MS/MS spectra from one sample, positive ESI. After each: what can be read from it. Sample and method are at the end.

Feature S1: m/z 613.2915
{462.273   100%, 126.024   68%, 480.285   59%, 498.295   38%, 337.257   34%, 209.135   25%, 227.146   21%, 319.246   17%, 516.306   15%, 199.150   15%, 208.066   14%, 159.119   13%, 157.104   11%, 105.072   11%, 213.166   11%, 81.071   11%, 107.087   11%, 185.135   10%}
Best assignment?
Fragments with one fitting formula: 81.071 C6H9+. Observed at 392 s.

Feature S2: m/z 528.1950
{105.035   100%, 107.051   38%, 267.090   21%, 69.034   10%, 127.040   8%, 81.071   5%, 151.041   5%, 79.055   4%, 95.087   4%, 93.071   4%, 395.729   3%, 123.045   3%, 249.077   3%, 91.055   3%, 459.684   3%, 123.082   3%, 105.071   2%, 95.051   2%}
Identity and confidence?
Fragments with one fitting formula: 81.071 C6H9+, 69.034 C4H5O+. Observed at 392 s.

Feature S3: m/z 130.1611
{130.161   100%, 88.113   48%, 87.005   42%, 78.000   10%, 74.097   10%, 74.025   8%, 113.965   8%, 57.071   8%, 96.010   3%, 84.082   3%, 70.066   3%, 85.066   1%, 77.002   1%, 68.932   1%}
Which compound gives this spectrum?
Losses from the precursor: C3H6 to 88.113, C4H8 to 74.097. Fragments with one fitting formula: 88.113 C5H14N+, 74.097 C4H12N+, 57.071 C4H9+. Observed at 392 s.

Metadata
Organism: Mus musculus
Acquired on: Q Exactive
Title: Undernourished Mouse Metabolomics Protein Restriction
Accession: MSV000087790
